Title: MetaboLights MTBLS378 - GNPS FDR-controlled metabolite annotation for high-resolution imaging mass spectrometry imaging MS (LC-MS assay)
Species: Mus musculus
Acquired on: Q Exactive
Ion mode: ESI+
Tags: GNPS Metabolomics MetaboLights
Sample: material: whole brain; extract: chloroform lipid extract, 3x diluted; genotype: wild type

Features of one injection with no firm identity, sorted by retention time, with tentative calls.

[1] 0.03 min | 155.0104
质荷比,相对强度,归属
98.9847,1.00,H4O4P+
155.0106,0.31,C3H8O5P+ (precursor)
57.0343,0.11,C3H5O+
109.1018,0.04,
81.0704,0.03,
137.0599,0.03,
95.0861,0.03,
55.9353,0.03,
137.0961,0.03,
127.0751,0.03,
72.0811,0.02,
Assignment: Composition C3H8O5P+; not identified further. A better scan would help confirm this. (p = 0.97).
Structure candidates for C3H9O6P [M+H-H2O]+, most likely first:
- Glycerol 3-phosphate, O=P(O)(O)OCC(O)CO 0.30
- something else 0.70

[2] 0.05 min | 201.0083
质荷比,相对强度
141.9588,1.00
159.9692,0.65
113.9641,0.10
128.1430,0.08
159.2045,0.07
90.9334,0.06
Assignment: Likely inorganic or metal-containing ion. (p = 0.80)

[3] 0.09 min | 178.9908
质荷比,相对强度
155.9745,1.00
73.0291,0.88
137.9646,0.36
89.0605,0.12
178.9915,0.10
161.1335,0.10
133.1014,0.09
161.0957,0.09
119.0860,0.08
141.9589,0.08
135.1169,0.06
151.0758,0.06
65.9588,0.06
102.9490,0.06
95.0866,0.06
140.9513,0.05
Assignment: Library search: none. No formula scored well.

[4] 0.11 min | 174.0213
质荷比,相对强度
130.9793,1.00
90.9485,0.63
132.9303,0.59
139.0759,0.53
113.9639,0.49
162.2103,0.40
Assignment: Likely inorganic or metal-containing ion. (p = 0.65)

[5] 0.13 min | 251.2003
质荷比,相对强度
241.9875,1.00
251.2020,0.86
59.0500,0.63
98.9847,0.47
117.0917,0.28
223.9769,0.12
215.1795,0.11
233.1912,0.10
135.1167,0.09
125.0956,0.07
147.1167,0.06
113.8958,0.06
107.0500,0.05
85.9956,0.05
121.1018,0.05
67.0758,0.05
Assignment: Ion formula probably C16H27O2+.

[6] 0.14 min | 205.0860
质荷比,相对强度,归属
149.0233,1.00,C8H5O3+
87.0446,0.32,C4H7O2+
57.0708,0.17,C4H9+
84.9605,0.05,
99.0448,0.04,C5H7O2+
205.0848,0.03,C12H13O3+ (precursor)
Assignment: Composition C12H13O3+; not identified further. (p = 1.00).
Structure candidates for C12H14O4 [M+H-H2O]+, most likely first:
- Diethyl phthalate, CCOC(=O)c1ccccc1C(=O)OCC 0.30
- Monobutyl phthalate, CCCCOC(=O)c1ccccc1C(=O)O 0.08
- something else 0.62

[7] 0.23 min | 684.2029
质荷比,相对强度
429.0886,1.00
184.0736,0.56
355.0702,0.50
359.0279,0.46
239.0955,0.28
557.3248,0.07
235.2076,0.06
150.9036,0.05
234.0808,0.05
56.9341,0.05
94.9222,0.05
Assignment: Likely siloxane background ion. (p = 0.95)

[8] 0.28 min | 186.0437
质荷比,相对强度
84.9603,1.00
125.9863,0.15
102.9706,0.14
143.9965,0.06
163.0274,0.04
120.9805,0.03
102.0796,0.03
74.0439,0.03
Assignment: Likely calcium adduct ion: CaC6H12NO3+. (p = 0.54)
